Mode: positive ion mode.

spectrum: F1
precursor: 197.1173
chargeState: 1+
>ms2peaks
74.0970|100
99.0443|47 C5H7O2+
128.9508|37
100.0761|33
139.1118|30 C9H15O+
91.0547|28 C7H7+
176.9728|28
83.0860|27 C6H11+
179.1068|26 C11H15O2+
107.0858|26 C8H11+
81.0705|25 C6H9+
172.0759|25
93.0705|24 C7H9+
95.0859|24 C7H11+
Result: The ion is C11H17O3+. Observed at 3.0 min.

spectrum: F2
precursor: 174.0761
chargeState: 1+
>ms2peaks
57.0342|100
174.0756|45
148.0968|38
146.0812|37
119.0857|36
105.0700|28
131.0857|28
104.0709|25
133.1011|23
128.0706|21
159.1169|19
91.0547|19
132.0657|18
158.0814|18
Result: The ion is C7H12NO4+. Observed at 3.0 min.

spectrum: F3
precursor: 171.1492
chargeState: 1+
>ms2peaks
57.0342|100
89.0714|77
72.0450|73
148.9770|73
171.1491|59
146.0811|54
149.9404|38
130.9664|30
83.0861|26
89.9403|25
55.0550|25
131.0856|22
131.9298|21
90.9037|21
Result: C9H19N2O+; most likely C9H18N2O as [M+H]+. No structure assigned. Much of the strong signal is not assigned to this ion. Observed at 3.0 min.

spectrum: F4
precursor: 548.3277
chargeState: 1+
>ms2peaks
73.0290|100 C3H5O2+
89.0601|65 C4H9O2+
133.0858|25
87.0445|7 C4H7O2+
74.0970|5
177.1118|4 C8H17O4+
182.1904|4
134.0895|3
74.0320|3
131.0706|3
117.0545|3
90.0632|2
175.0968|2
Result: C23H50NO13+; most likely C23H46O13 as [M+NH4]+. No structure assigned. Observed at 3.0 min.
Possible structures for C23H46O13 [M+NH4]+ (probability): 20% O=COCCOCCOCCOCCOCCOCCOCCOCCOCCOCCOCCO (in silico) | 80% not listed

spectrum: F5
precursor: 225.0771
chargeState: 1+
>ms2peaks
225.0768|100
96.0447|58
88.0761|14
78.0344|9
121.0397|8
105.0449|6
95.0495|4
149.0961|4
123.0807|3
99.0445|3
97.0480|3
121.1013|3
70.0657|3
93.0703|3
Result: C12H9N4O+; most likely C12H8N4O as [M+H]+. No structure assigned. Observed at 3.0 min.

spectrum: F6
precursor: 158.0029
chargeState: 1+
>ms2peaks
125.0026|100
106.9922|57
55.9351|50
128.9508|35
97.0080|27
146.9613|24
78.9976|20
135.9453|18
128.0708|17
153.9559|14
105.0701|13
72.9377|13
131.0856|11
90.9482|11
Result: No confident match or formula. Observed at 3.0 min.

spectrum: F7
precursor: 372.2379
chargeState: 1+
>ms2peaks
74.0970|100 C4H12N+
216.1230|21 C10H18NO4+
57.0706|10 C4H9+
123.1170|9 C9H15+
159.0655|8 C7H11O4+
81.0705|5 C6H9+
75.1003|5
182.1537|5 C11H20NO+
241.1909|4
99.0443|4 C5H7O2+
84.0813|4
224.1638|4
198.1486|4
217.1256|3
Result: Tentative composition C19H34NO6+. Observed at 3.0 min.

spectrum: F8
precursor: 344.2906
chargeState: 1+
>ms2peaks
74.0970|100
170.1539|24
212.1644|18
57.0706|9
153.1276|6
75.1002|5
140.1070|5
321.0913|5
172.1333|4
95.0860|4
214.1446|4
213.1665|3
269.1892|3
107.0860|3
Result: Tentative formulas, best first: C18H38N3O3+ 0.58. If right, neutral C18H37N3O3, [M+H]+. Under C18H38N3O3+: fragments: 212.1644 C12H22NO2+, 172.1333 C9H18NO2+, 170.1539 C10H20NO+, 153.1276 C10H17O+, 140.1070 C8H14NO+, 74.0970 C4H12N+, 57.0706 C4H9+. Observed at 3.0 min.

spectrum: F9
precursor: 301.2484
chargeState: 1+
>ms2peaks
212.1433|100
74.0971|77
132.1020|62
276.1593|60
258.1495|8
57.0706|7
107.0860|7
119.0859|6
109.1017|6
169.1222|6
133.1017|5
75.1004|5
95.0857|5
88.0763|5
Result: Tentative composition C16H33N2O3+. This ion alone may not settle the call. Much of the strong signal is not assigned to this ion. Observed at 3.0 min.

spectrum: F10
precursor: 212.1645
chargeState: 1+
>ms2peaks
170.1539|100 C10H20NO+
95.0860|40 C7H11+
135.1169|37 C10H15+
107.0859|27 C8H11+
153.1273|25 C10H17O+
109.1015|22 C8H13+
93.0704|20 C7H9+
152.1434|16 C10H18N+
60.0451|15 C2H6NO+
171.1575|13
123.1169|13 C9H15+
69.0705|10 C5H9+
81.0705|9 C6H9+
91.0548|9 C7H7+
Result: C12H22NO2+; most likely C12H21NO2 as [M+H]+. No structure assigned. Observed at 3.0 min.

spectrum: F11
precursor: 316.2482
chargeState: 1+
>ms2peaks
74.0970|100
57.0706|9 C4H9+
75.1003|7
89.0600|6
293.0967|6
107.0857|5 C8H11+
95.0860|5 C7H11+
295.0897|5
81.0702|5 C6H9+
85.0650|4
109.1012|3
273.1125|3
93.0700|3
135.0802|3
Result: Tentative composition C17H34NO4+. Observed at 3.0 min.

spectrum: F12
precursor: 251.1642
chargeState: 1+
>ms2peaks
93.0703|100 C7H9+
133.1012|81
107.0858|75 C8H11+
147.1168|62
119.0857|62 C9H11+
175.1118|62 C12H15O+
81.0705|60 C6H9+
95.0860|58 C7H11+
123.0808|57 C8H11O+
121.1013|55
109.0651|54 C7H9O+
159.1170|52
85.0653|52 C5H9O+
105.0701|51 C8H9+
Result: C15H23O3+; most likely C15H22O3 as [M+H]+. No structure assigned. Observed at 3.0 min.
Possible structures for C15H22O3 [M+H]+ (probability): 20% 2-cis,4-trans-xanthoxin, CC(C=CC12OC1(C)CC(O)CC2(C)C)=CC=O | 80% not listed

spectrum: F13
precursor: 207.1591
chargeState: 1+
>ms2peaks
89.0601|100 C4H9O2+
93.0703|49 C7H9+
149.0961|44
57.0706|38 C4H9+
133.1013|36
168.1382|29
151.1115|29
107.0858|25 C8H11+
109.0650|24 C7H9O+
121.1013|22
184.9693|22
105.0702|20 C8H9+
55.0549|20 C4H7+
119.0858|17 C9H11+
Result: Tentative composition C10H23O4+. Observed at 3.1 min.
Possible structures for C10H22O4 [M+H]+ (probability): 34% Triethylene glycol monobutyl ether, CCCCOCCOCCOCCO | 3% 6-[2-(2-hydroxyethoxy)ethoxy]hexan-1-ol, OCCCCCCOCCOCCO (in silico) | 63% not listed

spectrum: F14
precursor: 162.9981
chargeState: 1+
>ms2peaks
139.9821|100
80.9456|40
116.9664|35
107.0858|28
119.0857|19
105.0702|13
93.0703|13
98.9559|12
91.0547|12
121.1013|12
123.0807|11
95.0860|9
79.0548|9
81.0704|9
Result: Likely inorganic or metal-containing ion. This scan alone may not settle the call. Observed at 3.1 min.

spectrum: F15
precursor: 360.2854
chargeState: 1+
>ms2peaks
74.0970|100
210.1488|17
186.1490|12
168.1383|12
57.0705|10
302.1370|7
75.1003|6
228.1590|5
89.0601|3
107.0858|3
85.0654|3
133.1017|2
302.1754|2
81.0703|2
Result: By mass alone: 168.1383 C10H18NO+, 74.0970 C4H12N+. Tentative formulas, best first: C18H38N3O4+ 0.38. Observed at 3.1 min.

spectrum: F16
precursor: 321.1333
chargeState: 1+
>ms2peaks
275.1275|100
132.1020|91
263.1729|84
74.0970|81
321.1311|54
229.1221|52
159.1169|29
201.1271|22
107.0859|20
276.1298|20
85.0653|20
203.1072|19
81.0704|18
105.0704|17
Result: Neutral losses: CH2O2 to 275.1275. By mass alone: 132.1020 C6H14NO2+, 107.0859 C8H11+, 105.0704 C8H9+, 85.0653 C5H9O+, 81.0704 C6H9+, 74.0970 C4H12N+. Observed at 3.1 min.

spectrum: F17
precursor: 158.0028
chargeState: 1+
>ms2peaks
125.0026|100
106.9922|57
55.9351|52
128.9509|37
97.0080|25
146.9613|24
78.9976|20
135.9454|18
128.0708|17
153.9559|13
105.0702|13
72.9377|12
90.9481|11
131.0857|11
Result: Not annotated. Observed at 3.1 min.

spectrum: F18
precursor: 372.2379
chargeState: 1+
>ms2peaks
74.0970|100 C4H12N+
182.1541|20 C11H20NO+
241.1909|17
224.1644|16 C13H22NO2+
57.0706|10 C4H9+
216.1227|9 C10H18NO4+
199.1807|6
123.1168|5 C9H15+
159.0656|4 C7H11O4+
75.1003|4
81.0704|4 C6H9+
217.9400|4
225.1665|3
275.1276|3
Result: Tentative composition C19H34NO6+. Observed at 3.1 min.

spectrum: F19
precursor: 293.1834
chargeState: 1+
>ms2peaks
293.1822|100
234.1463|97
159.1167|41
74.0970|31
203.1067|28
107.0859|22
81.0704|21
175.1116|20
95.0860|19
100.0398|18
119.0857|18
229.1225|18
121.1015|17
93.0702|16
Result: By mass alone: 107.0859 C8H11+, 100.0398 C4H6NO2+, 95.0860 C7H11+, 93.0702 C7H9+, 81.0704 C6H9+, 74.0970 C4H12N+. Observed at 3.1 min.

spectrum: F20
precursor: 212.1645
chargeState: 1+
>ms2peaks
170.1539|100 C10H20NO+
95.0859|25 C7H11+
135.1168|22 C10H15+
93.0703|17 C7H9+
107.0858|16 C8H11+
171.1573|12
109.1016|8 C8H13+
81.0704|7 C6H9+
153.1275|6 C10H17O+
152.1432|6 C10H18N+
141.0007|6
71.0497|5 C4H7O+
67.0548|5 C5H7+
79.0549|5 C6H7+
Result: C12H22NO2+; most likely C12H21NO2 as [M+H]+. No structure assigned. Observed at 3.1 min.

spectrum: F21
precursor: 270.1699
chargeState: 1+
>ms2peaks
132.1020|100 C6H14NO2+
165.0910|27 C10H13O2+
170.1538|24 C10H20NO+
70.0657|14 C4H8N+
114.0916|13 C6H12NO+
135.1169|12 C10H15+
88.0761|12 C4H10NO+
175.1482|8 C13H19+
210.1851|8
133.1031|8
84.0813|8 C5H10N+
93.0703|7 C7H9+
107.0859|7 C8H11+
121.0648|7 C8H9O+
Result: C14H24NO4+; most likely C14H23NO4 as [M+H]+. No structure assigned. Observed at 3.1 min.

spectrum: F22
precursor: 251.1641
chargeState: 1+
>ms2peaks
133.1011|100
93.0703|93 C7H9+
107.0858|82 C8H11+
175.1116|75 C12H15O+
119.0857|71 C9H11+
85.0653|66 C5H9O+
135.1167|65 C10H15+
95.0860|62 C7H11+
81.0704|60 C6H9+
157.1010|59 C12H13+
159.1168|57
147.1167|56
105.0702|55 C8H9+
121.1015|49
Result: C15H23O3+; most likely C15H22O3 as [M+H]+. No structure assigned. Observed at 3.2 min.
Possible structures for C15H22O3 [M+H]+ (probability): 19% 2-cis,4-trans-xanthoxin, CC(C=CC12OC1(C)CC(O)CC2(C)C)=CC=O | 81% not listed

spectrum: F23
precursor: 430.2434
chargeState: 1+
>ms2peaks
216.1229|100 C10H18NO4+
159.0652|37 C7H11O4+ (*CCOC(=O)CCC(=O)OC)
123.1169|33 C9H15+
115.0392|20 C5H7O3+ (*C(=O)CCC(=O)OC)
81.0704|16 C6H9+
74.0970|14 C4H12N+
102.0917|13 C5H12NO+
217.1263|12
84.0813|12 C5H10N+ tetrahydropyridinium (piperidine type)
99.0444|10 C5H7O2+
430.2446|8 precursor
176.0918|5 C7H14NO4+
242.1387|4 C12H20NO4+
89.0602|4
Result: Likely COC(=O)CCC(=O)OCCN1C(C)(C)CC(OC(=O)CCC(=O)OC)CC1(C)C (C21H35NO8, [M+H]+). Observed at 3.2 min.
Possible structures for C21H35NO8 [M+H]+ (probability): 77% COC(=O)CCC(=O)OCCN1C(C)(C)CC(OC(=O)CCC(=O)OC)CC1(C)C | 23% not listed

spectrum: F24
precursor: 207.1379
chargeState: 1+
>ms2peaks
168.1383|100
149.0961|64 C10H13O+
133.1012|47
128.1435|42
107.0858|40 C8H11+
93.0703|36 C7H9+
81.0704|33 C6H9+
184.9692|31
83.0860|28 C6H11+
151.1118|28 C10H15O+
105.0702|27 C8H9+
121.1012|27
119.0856|22 C9H11+
166.1221|20
Result: C13H19O2+; most likely C13H18O2 as [M+H]+. No structure assigned. Observed at 3.2 min.

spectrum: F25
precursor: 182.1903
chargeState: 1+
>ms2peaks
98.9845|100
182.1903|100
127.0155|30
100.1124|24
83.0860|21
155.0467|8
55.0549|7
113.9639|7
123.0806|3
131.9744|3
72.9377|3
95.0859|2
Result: The ion is C12H24N+. Observed at 3.2 min.

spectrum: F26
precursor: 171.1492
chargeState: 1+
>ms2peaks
89.0714|100 C3H9N2O+
72.0450|95 C3H6NO+
171.1490|85 precursor
57.0342|29 C3H5O+
83.0860|27 C6H11+
148.9771|21
146.0811|14
55.0549|14 C4H7+
131.0856|13
130.9664|10
149.9403|9
145.1007|9
89.9404|8
131.9299|6
Result: C9H19N2O+; most likely C9H18N2O as [M+H]+. No structure assigned. Observed at 3.2 min.

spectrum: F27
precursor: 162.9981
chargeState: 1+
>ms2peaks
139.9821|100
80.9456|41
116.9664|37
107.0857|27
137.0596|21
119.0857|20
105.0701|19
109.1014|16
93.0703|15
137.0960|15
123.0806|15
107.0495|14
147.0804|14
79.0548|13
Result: Likely inorganic or metal-containing ion. This scan alone may not settle the call. Observed at 3.2 min.

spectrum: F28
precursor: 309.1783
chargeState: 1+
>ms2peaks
74.0970|100 C4H12N+
309.1779|92 precursor
59.0498|87 C3H7O+
250.1410|54 C12H21NNaO3+
241.0971|28
231.1012|16
109.1014|14 C8H13+
175.1118|12 C12H15O+
57.0705|9 C4H9+
173.1324|8 C13H17+
60.0450|8 C2H6NO+
117.0911|8 C6H13O2+
133.1009|8
203.1065|7 C13H15O2+
Result: Tentative composition C14H26N2NaO4+. This ion alone may not settle the call. Observed at 3.2 min.

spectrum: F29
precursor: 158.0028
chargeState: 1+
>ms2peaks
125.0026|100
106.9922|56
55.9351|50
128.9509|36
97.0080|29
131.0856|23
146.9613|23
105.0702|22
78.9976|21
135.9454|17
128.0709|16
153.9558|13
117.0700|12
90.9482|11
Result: No confident match or formula. Observed at 3.2 min.

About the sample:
Source given for the study: environmental samples
Acquired on: Q Exactive HF
Preparation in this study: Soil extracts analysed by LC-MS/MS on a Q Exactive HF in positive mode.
Method: positive mode LC-MS/MS, Q Exactive HF
Setting: forest
Material: forest soil
Project: Tuebingen Forest Soil Meta-Metabolome
